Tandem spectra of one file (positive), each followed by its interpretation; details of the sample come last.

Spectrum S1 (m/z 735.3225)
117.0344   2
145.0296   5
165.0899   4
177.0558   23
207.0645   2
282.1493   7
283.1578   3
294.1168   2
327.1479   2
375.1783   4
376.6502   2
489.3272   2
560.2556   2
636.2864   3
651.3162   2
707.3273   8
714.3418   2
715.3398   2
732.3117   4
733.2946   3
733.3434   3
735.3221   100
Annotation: Mass differences fit CO to 707.3273. [M+Na]+ of C37H44N8O7; a weak lead is Citrusin II, CC1NC(=O)C2CCCN2C(=O)CNC(=O)CNC(=O)C(Cc2c[nH]c3ccccc23)NC(=O)C(Cc2ccccc2)NC(=O)C2CCCN2C1=O or something close to it. This scan alone may not settle the call. tR 4.0 min.

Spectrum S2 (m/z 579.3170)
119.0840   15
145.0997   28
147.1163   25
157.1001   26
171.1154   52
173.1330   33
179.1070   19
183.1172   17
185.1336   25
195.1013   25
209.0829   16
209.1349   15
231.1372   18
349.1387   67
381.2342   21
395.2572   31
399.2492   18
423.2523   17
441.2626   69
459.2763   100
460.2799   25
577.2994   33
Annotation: Fragments: 459.2763 C27H39O6+, 441.2626 C27H37O5+, 395.2572 C26H35O3+, 195.1013 C11H15O3+, 173.1330 C13H17+, 147.1163 C11H15+. Best ion formula, uncertain: C31H47O10+. tR 4.3 min.

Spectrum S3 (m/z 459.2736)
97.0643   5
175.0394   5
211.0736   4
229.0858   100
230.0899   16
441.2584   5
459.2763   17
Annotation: Composition C27H39O6+; not identified further. This scan alone may not settle the call. tR 4.3 min.

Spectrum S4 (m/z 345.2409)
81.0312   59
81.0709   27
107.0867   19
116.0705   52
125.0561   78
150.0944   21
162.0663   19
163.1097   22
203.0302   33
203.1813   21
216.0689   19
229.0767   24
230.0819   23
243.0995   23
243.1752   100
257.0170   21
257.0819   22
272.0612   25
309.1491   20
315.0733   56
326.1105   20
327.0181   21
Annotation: Composition C20H34NaO3+; not identified further. This scan alone may not settle the call. Much of the strong signal is not assigned to this ion. tR 4.0 min.

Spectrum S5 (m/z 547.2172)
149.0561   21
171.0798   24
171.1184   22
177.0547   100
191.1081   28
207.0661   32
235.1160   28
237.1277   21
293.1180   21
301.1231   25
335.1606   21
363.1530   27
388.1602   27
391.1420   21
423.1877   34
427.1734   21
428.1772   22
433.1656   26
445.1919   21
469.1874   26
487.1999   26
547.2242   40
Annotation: Composition C28H35O11+; not identified further. This scan alone may not settle the call. tR 4.0 min.

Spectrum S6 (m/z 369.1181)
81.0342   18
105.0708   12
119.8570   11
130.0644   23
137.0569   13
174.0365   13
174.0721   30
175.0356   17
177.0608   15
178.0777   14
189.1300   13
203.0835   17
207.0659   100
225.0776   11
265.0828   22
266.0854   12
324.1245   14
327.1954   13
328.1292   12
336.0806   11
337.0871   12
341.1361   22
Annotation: Mass differences fit C6H10O5 to 207.0659. Composition C17H21O9+; not identified further. This scan alone may not settle the call. Much of the strong signal is not assigned to this ion. tR 3.9 min.

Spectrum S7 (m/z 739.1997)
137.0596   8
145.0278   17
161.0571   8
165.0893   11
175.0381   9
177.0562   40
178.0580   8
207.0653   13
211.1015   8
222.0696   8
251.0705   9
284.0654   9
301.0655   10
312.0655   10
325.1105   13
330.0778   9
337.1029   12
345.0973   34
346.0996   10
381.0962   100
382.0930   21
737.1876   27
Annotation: Fragments: 345.0973 C18H17O7+, 325.1105 C10H22NaO10+, 207.0653 C11H11O4+, 145.0278 C9H5O2+. Best ion formula, uncertain: C38H36NaO14+. tR 4.2 min.

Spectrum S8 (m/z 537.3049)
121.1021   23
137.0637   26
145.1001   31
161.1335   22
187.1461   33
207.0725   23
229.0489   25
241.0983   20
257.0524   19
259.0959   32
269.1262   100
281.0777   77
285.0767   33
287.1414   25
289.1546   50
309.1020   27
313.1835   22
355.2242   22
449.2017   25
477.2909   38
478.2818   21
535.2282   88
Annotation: Composition C29H45O9+; not identified further. This scan alone may not settle the call. Much of the strong signal is not assigned to this ion. tR 4.3 min.

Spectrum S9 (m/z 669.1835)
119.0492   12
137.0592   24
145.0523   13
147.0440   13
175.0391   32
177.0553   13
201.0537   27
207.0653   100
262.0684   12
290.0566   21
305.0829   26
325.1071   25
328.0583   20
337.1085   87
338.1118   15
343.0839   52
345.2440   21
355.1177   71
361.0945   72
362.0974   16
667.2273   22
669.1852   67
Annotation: Best ion formula, uncertain: C33H33O15+. This scan alone may not settle the call. tR 3.9 min.

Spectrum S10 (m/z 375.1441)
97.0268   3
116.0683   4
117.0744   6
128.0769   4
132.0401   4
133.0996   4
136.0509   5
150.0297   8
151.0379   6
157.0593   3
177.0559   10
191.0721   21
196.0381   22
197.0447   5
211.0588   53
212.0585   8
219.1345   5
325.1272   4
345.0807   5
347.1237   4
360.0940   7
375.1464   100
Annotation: Low-mass fragments fit 150.0297 C6H4N3O2+. No formula scored well. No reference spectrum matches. tR 4.3 min.

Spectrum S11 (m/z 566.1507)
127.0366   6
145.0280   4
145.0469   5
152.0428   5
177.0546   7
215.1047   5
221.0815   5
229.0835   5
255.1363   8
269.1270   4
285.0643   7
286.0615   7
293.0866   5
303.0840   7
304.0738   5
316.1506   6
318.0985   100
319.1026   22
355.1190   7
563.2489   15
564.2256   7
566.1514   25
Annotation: Best ion formula, uncertain: C25H28NO14+. This scan alone may not settle the call. tR 4.0 min.

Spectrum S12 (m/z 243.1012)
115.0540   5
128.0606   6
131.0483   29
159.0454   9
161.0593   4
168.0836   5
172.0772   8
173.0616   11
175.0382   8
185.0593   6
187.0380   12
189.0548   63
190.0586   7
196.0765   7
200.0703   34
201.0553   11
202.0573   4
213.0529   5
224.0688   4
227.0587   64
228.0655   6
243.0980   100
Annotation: Mass differences fit C3H6 to 201.0553, C4H8 to 187.0380, C5H8 to 175.0382. Fragment formulas: 201.0553 C12H9O3+, 189.0548 C11H9O3+, 175.0382 C10H7O3+, 131.0483 C9H7O+. Likely formula C15H14O3 ([M+H]+, ion C15H15O3+). tR 4.2 min.

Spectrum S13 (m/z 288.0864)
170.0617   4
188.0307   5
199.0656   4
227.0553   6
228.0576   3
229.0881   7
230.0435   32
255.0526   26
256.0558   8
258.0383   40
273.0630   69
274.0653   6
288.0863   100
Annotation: Likely formula C15H13NO5 ([M+H]+, ion C15H14NO5+). This scan alone may not settle the call. tR 4.0 min.
Structure candidates for C15H13NO5 [M+H]+, most likely first: 34% Citrusinine II, COc1c(O)cc(O)c2c(=O)c3cccc(O)c3n(C)c12; 7% Grandisine III, COc1c(O)ccc2c(=O)c3c(O)cc(O)cc3n(C)c12; 5% 1,6-dihydroxy-3,5-dimethoxy-10H-acridin-9-one, COc1cc(O)c2c(=O)c3ccc(O)c(OC)c3[nH]c2c1; 54% not listed

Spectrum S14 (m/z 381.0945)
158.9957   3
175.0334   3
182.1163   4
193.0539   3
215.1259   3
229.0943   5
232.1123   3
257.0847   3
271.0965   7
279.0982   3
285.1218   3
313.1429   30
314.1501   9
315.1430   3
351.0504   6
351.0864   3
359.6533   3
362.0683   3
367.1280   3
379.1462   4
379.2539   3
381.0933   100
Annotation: Best ion formula, uncertain: C19H18NaO7+. This scan alone may not settle the call. tR 4.2 min.

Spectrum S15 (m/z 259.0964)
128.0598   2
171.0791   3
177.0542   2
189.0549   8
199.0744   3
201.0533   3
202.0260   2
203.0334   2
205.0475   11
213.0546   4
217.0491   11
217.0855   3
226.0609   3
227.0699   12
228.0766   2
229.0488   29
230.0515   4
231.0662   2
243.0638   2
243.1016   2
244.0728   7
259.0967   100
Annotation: Mass differences fit CH4O to 227.0699, C3H6 to 217.0491, C2H6O to 213.0546, C2H4O2 to 199.0744. Likely formula C15H14O4 ([M+H]+, ion C15H15O4+). Class: Coumarins and derivatives. tR 3.9 min.
Structure candidates for C15H14O4 [M+H]+, most likely first: 24% Xanthoxyletin, COc1c2c(cc3oc(=O)ccc13)OC(C)(C)C=C2; 7% 5-Methoxyseselin, COc1cc2c(c3oc(=O)ccc13)C=CC(C)(C)O2; 69% not listed

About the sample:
Organism or sample type: Citrus sinensis
MS platform: maXis 4G
Preparation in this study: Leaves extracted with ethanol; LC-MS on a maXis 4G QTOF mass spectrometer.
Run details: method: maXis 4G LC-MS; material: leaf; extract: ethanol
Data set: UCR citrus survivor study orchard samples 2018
